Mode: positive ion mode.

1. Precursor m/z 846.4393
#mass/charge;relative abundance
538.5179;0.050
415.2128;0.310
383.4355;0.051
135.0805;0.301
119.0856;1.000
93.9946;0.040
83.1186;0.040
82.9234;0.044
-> By mass alone: 135.0805 C9H11O+, 119.0856 C9H11+. It comes off at 290 s.

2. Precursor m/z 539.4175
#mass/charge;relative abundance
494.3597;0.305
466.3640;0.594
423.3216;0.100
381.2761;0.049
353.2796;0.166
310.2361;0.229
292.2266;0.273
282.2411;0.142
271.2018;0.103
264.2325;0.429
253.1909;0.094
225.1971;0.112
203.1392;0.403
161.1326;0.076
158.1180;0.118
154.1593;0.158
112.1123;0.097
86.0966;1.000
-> Best ion formula, uncertain: C29H55N4O5+. It comes off at 315 s.
Fragment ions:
  494.3597 = C27H48N3O5+
  466.3640 = C26H48N3O4+
  423.3216 = C24H43N2O4+
  381.2761 = C21H37N2O4+
  353.2796 = C20H37N2O3+
  310.2361 = C16H30N4O2+•
  292.2266 = C18H30NO2+
  271.2018 = C14H27N2O3+
  264.2325 = C17H30NO+
  253.1909 = C14H25N2O2+
  225.1971 = C13H25N2O+
  203.1392 = C9H19N2O3+
  161.1326 = C12H17+
  158.1180 = C8H16NO2+
  154.1593 = C10H20N+
  112.1123 = C7H14N+
  86.0966 = C5H12N+

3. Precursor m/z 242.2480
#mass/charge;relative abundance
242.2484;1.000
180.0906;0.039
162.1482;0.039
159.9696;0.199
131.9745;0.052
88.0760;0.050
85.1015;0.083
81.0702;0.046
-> By mass alone: 88.0760 C4H10NO+, 85.1015 C6H13+. It comes off at 331 s.

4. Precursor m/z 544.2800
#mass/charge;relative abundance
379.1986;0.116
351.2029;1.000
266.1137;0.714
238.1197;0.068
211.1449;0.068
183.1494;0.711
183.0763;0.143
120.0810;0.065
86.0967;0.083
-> By mass alone: 120.0810 C8H10N+, 86.0967 C5H12N+. It comes off at 173 s.

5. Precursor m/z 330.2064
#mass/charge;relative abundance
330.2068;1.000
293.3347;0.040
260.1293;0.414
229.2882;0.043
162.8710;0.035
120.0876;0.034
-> Best ion formula, uncertain: C20H28NO3+. It comes off at 330 s.
Fragment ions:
  330.2068 = precursor
  260.1293 = C15H18NO3+

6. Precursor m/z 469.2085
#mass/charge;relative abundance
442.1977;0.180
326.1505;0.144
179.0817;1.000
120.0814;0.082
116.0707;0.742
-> Likely formula C24H28N4O6 ([M+H]+, ion C24H29N4O6+). It comes off at 200 s.
Fragment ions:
  442.1977 = C23H28N3O6+
  326.1505 = C18H20N3O3+
  179.0817 = C9H11N2O2+
  120.0814 = C8H10N+
  116.0707 = C5H10NO2+

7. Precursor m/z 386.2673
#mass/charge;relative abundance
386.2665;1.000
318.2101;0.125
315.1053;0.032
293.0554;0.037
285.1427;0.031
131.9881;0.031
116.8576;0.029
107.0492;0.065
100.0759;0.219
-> By mass alone: 107.0492 C7H7O+, 100.0759 C5H10NO+. It comes off at 328 s.

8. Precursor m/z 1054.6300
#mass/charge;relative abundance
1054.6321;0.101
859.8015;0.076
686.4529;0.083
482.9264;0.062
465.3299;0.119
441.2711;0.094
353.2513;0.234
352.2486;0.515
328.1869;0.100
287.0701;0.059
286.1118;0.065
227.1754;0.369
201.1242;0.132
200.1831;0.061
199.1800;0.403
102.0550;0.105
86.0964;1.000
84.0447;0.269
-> By mass alone: 102.0550 C4H8NO2+, 86.0964 C5H12N+, 84.0447 C4H6NO+. Commonly read as 86.0964 (leucine or isoleucine immonium), 84.0447 (glutamate or glutamine fragment), though other structures fit. It comes off at 336 s.

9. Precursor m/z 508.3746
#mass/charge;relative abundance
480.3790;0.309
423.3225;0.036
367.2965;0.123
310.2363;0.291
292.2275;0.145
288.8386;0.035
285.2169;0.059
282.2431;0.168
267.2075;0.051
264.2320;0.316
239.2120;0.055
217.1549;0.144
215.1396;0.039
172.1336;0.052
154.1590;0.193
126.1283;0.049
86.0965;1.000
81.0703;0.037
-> Likely formula C28H49N3O5 ([M+H]+, ion C28H50N3O5+). It comes off at 319 s.
Fragment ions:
  480.3790 = C27H50N3O4+
  367.2965 = C21H39N2O3+
  292.2275 = C18H30NO2+
  285.2169 = C15H29N2O3+
  282.2431 = C17H32NO2+
  267.2075 = C15H27N2O2+
  264.2320 = C17H30NO+
  239.2120 = C14H27N2O+
  217.1549 = C10H21N2O3+
  172.1336 = C9H18NO2+
  154.1590 = C10H20N+
  126.1283 = C8H16N+
  86.0965 = C5H12N+

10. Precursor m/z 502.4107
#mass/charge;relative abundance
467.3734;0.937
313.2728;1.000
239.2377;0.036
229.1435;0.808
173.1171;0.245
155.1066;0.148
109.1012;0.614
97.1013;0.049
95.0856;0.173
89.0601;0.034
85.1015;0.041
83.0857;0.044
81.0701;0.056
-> Composition C28H56NO6+; not identified further. It comes off at 355 s.
Fragment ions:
  467.3734 = C28H51O5+
  229.1435 = C12H21O4+
  173.1171 = C9H17O3+
  155.1066 = C9H15O2+
  109.1012 = C8H13+
  97.1013 = C7H13+
  95.0856 = C7H11+
  85.1015 = C6H13+
  83.0857 = C6H11+
  81.0701 = C6H9+

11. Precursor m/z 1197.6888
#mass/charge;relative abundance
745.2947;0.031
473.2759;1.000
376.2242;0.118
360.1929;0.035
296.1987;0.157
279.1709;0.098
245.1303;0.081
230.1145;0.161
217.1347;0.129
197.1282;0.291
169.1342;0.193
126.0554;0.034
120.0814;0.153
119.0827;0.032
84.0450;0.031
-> By mass alone: 169.1342 C9H17N2O+, 120.0814 C8H10N+. Commonly read as 120.0814 (phenylalanine immonium), though other structures fit. It comes off at 202 s.

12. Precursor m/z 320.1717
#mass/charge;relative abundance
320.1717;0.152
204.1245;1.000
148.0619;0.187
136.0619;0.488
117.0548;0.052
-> Likely formula C15H21N5O3 ([M+H]+, ion C15H22N5O3+). It comes off at 148 s.
Fragment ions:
  320.1717 = precursor
  204.1245 = C10H14N5+
  148.0619 = C6H6N5+
  136.0619 = C5H6N5+
  117.0548 = C5H9O3+
Ranked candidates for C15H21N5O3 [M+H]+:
  30% CC(C)=CCNc1ncnc2c1ncn2C1CC(O)C(CO)O1
  4% 5  -Deoxy-deoxyzeatin riboside, CC(C)=CCNc1ncnc2c1ncn2C1OC(C)C(O)C1O
  66% other

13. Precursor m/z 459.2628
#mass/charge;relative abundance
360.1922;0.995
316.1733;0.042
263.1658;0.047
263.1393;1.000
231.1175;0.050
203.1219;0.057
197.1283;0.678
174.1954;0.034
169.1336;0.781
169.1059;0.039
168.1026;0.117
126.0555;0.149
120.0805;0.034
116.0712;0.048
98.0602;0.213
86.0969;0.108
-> By mass alone: 169.1336 C9H17N2O+, 168.1026 C9H14NO2+, 126.0555 C6H8NO2+, 98.0602 C5H8NO+, 86.0969 C5H12N+. It comes off at 151 s.

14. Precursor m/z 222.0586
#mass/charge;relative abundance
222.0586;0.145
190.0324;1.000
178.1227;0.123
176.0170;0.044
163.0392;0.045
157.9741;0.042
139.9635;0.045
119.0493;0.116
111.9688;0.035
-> Likely formula C11H11NO2S ([M+H]+, ion C11H12NO2S+). It comes off at 212 s.
Fragment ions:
  222.0586 = precursor
  190.0324 = C10H8NOS+
  176.0170 = C9H6NOS+
  119.0493 = C8H7O+
Ranked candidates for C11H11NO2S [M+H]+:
  7% 2-[4-(methoxymethyl)-1,3-thiazol-2-yl]phenol, COCc1csc(-c2ccccc2O)n1
  6% 4-[4-(methoxymethyl)-1,3-thiazol-2-yl]phenol, COCc1csc(-c2ccc(O)cc2)n1
  87% other

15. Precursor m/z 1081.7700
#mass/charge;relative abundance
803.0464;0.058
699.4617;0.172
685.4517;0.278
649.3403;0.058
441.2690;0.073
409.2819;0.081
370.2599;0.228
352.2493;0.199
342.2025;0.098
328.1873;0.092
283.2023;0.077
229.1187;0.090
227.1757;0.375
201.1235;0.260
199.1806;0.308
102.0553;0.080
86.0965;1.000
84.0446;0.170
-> By mass alone: 102.0553 C4H8NO2+, 86.0965 C5H12N+, 84.0446 C4H6NO+. Commonly read as 86.0965 (leucine or isoleucine immonium), 84.0446 (glutamate or glutamine fragment), though other structures fit. It comes off at 347 s.

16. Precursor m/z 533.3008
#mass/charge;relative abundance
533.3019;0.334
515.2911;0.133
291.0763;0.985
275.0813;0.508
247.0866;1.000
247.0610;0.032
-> Likely formula C32H40N2O5 ([M+H]+, ion C32H41N2O5+). It comes off at 364 s.
Fragment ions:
  533.3019 = precursor
  515.2911 = C32H39N2O4+
  291.0763 = C17H11N2O3+
  275.0813 = C17H11N2O2+
  247.0866 = C16H11N2O+

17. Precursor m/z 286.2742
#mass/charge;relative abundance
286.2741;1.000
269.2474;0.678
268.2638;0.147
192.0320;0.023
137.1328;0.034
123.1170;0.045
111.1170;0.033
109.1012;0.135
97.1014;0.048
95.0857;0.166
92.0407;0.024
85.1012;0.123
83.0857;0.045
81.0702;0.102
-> [M+H]+ of C17H35NO2; probably Pentadecanoyl Ethanolamide, CCCCCCCCCCCCCCC(=O)NCCO or a near isomer. It comes off at 321 s.
Fragment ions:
  286.2741 = precursor
  269.2474 = C17H33O2+
  268.2638 = C17H34NO+
  137.1328 = C10H17+
  123.1170 = C9H15+
  111.1170 = C8H15+
  109.1012 = C8H13+
  97.1014 = C7H13+
  95.0857 = C7H11+
  85.1012 = C6H13+
  83.0857 = C6H11+
  81.0702 = C6H9+
Ranked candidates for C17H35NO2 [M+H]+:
  10% Pentadecanoyl Ethanolamide, CCCCCCCCCCCCCCC(=O)NCCO
  90% other

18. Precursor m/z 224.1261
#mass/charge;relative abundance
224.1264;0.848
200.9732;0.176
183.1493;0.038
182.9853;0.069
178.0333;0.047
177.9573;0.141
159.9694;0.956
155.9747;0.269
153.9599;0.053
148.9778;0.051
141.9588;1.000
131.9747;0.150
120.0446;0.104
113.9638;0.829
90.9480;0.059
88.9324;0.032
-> Reads as inorganic or metal-containing ion. It comes off at 172 s.

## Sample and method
Source: Bacillus subtilis
Mass spectrometer: Q Exactive
Study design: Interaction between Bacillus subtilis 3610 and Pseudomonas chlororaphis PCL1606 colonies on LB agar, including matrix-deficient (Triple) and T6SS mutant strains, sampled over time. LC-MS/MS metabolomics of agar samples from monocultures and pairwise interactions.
Sample metadata: medium: LB agar; time: 96 h; genotype: wild type
Title: Pseud Bac timecourse 2
Repository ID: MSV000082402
